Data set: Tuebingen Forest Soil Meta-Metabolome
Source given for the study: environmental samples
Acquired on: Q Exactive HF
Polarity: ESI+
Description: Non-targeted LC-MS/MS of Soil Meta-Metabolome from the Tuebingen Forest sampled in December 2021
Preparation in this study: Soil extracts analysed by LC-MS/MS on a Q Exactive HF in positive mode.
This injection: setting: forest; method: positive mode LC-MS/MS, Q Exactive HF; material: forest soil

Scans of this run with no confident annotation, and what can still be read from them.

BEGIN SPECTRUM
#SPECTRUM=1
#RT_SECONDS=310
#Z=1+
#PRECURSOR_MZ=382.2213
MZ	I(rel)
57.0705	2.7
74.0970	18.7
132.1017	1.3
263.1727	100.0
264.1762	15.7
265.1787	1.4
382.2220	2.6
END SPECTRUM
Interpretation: Ion formula C20H32NO6+; adduct and structure open. This scan alone may not settle the call. (p = 0.90)

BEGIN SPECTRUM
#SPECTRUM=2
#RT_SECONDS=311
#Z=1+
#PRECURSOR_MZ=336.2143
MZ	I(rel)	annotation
57.0706	10.5	C4H9+
59.0497	6.2	C3H7O+
74.0970	95.8	C4H12N+
75.1003	3.0
93.0701	3.1
95.0858	3.1
107.0857	3.0
134.0719	11.6
143.1070	3.2
165.0893	3.4
194.1156	6.7	C9H17NNaO2+
220.1308	17.2	C11H19NNaO2+
221.9453	4.9
336.2141	100.0	C17H31NNaO4+ (precursor)
END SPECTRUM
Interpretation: Tentative composition C17H31NNaO4+. Another ion of the same compound would help confirm this. (p = 0.74)

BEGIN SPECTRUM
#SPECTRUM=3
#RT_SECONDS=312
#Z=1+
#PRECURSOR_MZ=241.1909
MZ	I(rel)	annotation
56.0502	4.8	C3H6N+
67.0548	2.8
69.0705	2.3
81.0704	5.9	C6H9+
84.0812	1.8
95.0859	3.5
135.1165	2.0
147.1166	2.1
154.1589	2.0
182.1539	100.0	C11H20NO+
183.1573	13.5
199.1804	11.8	C11H23N2O+
224.1644	20.2	C13H22NO2+
225.1674	3.5
END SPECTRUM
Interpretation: Tentative composition C13H25N2O2+. (p = 0.77)

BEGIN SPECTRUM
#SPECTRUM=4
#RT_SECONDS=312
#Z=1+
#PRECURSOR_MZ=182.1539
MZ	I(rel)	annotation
55.0549	44.8	C4H7+
56.0502	24.1	C3H6N+
67.0549	28.5	C5H7+
69.0705	22.7	C5H9+
72.9377	41.1
81.0704	65.5	C6H9+
83.0861	76.5	C6H11+
95.0859	53.2	C7H11+
100.1124	60.6	C6H14N+
113.9639	100.0
131.9745	36.5
141.9586	18.6
159.9691	24.6
182.1539	52.1	C11H20NO+ (precursor)
END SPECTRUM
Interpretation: Tentative composition C11H20NO+. (p = 0.88)

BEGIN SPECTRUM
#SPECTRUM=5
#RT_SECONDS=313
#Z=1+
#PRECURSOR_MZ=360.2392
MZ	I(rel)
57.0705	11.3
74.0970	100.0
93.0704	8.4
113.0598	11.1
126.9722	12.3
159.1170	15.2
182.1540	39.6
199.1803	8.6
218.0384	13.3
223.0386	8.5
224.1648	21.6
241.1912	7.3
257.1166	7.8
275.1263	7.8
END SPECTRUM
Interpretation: Fragments with one fitting formula: 159.1170 C12H15+, 113.0598 C6H9O2+, 93.0704 C7H9+, 74.0970 C4H12N+, 57.0705 C4H9+.

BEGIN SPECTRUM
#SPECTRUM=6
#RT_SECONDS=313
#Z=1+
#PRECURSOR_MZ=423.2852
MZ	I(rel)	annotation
56.0502	10.1	C3H6N+
57.0705	10.8	C4H9+
74.0970	100.0	C4H12N+
75.1003	4.5
96.0812	19.0	C6H10N+
97.0651	4.6	C6H9O+
98.0606	4.6	C5H8NO+
114.0916	35.9	C6H12NO+
115.0950	2.2
138.0916	7.2	C8H12NO+
156.1019	50.7	C8H14NO2+
157.1055	4.7
195.1010	3.1
218.8017	3.4
END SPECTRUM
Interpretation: Tentative composition C23H39N2O5+. Another ion of the same compound would help confirm this. (p = 0.85)

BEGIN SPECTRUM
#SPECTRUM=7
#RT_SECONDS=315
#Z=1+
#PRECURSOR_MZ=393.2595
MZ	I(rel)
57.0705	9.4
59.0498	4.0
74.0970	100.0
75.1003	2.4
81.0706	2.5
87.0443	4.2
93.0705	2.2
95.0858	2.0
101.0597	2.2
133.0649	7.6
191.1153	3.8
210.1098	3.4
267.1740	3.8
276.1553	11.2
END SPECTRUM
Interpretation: Fragments with one fitting formula: 133.0649 C9H9O+, 74.0970 C4H12N+, 57.0705 C4H9+. Formula candidates: C18H37N2O7+ (61% of fragment height).

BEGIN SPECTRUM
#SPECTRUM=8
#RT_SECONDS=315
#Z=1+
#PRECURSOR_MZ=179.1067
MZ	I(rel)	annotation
55.0549	26.2	C4H7+
81.0705	22.4	C6H9+
83.0860	81.8	C6H11+
93.0702	20.1	C7H9+
95.0860	22.6	C7H11+
100.1125	100.0
105.0703	37.7	C8H9+
109.0650	19.5	C7H9O+
119.0856	17.1	C9H11+
121.1014	22.4	C9H13+
133.0649	51.3	C9H9O+
161.0960	17.0	C11H13O+
161.1323	17.2
179.1063	41.8	C11H15O2+ (precursor)
END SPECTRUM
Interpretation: Ion C11H15O2+, likely [M+H]+ of C11H14O2; structure open. (p = 0.78)

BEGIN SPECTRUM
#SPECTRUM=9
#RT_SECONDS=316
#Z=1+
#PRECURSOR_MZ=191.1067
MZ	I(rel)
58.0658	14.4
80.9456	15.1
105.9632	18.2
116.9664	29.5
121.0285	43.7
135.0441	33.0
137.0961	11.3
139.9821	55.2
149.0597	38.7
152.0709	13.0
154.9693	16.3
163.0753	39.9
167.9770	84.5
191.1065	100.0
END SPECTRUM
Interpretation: Tentative composition C12H15O2+. May be an in-source fragment.

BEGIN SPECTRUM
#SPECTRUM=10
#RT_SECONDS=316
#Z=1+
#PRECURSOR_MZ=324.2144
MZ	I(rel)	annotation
57.0704	11.6	C4H9+
69.0705	5.6	C5H9+
74.0970	100.0	C4H12N+
81.0701	8.2	C6H9+
89.0600	7.4
93.0701	7.3	C7H9+
95.0858	12.4	C7H11+
98.9842	8.0
132.1018	54.6	C6H14NO2+
133.1024	7.5
154.1228	21.6	C9H16NO+
171.1493	6.3
205.0834	8.7
324.2162	57.4	C16H31NNaO4+ (precursor)
END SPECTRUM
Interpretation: Ion C16H31NNaO4+, likely [M+Na]+ of C16H31NO4; structure open. Another ion of the same compound would help confirm this. (p = 0.86)

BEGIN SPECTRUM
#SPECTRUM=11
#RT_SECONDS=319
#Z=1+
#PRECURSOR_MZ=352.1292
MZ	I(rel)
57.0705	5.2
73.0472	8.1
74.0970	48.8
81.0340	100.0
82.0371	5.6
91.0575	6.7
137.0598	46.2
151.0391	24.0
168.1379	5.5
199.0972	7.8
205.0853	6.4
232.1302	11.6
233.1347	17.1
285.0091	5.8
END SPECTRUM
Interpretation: Formula candidates: C19H18N3O4+ (65% of fragment height). The first would be C19H17N3O4 as [M+H]+. Under C19H18N3O4+: main product ions: 151.0391 C8H7O3+, 137.0598 C8H9O2+, 81.0340 C5H5O+, 57.0705 C4H9+.

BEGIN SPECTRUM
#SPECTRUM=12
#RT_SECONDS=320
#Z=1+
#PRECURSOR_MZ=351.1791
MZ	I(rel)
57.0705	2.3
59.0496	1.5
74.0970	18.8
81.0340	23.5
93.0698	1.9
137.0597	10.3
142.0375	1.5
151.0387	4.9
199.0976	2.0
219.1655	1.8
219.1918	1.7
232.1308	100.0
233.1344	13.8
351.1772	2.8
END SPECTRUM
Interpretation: Fragments with one fitting formula: 81.0340 C5H5O+, 74.0970 C4H12N+.

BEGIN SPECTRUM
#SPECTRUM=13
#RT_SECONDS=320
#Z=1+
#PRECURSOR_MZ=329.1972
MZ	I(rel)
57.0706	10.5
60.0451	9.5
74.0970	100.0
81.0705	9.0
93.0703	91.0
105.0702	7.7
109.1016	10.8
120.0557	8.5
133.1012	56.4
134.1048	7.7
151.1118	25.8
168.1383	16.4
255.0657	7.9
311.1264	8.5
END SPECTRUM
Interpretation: Fragments with one fitting formula: 151.1118 C10H15O+, 133.1012 C10H13+, 120.0557 C6H6N3+, 109.1016 C8H13+, 105.0702 C8H9+, 93.0703 C7H9+, 81.0705 C6H9+, 74.0970 C4H12N+. Formula candidates: C18H25N4O2+ (66% of fragment height).

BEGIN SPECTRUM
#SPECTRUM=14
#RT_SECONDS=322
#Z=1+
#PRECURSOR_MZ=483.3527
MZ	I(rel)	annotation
57.0342	6.8	C3H5O+
57.0706	3.7
59.0498	100.0	C3H7O+
60.0533	3.9
74.0970	38.8
81.0706	3.0
89.0601	1.8
99.0808	1.9
117.0913	16.3	C6H13O2+
132.1020	4.8
154.1230	2.0
175.1354	2.0
196.1699	1.8
218.8056	4.4
END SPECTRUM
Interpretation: Likely PPG (8), CC(O)COC(C)COC(C)COC(C)COC(C)COC(C)COC(C)COC(C)CO or a close isomer (C24H50O9, [M+H]+). (p = 0.77).
Structure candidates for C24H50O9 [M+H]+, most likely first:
PPG (8), CC(O)COC(C)COC(C)COC(C)COC(C)COC(C)COC(C)COC(C)CO 0.42
CC(O)COC(C)COC(C)COC(C)COCC(C)OCC(C)OCC(C)OCC(C)O 0.06
something else 0.52

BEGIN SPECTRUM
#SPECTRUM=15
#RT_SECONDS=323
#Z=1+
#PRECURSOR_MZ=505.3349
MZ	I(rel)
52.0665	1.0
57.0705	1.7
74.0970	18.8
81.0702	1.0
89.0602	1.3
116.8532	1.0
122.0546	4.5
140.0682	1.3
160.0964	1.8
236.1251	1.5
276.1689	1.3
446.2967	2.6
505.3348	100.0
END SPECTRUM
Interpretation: Ion formula C24H50NaO9+; adduct and structure open. Another ion of the same compound would help confirm this.
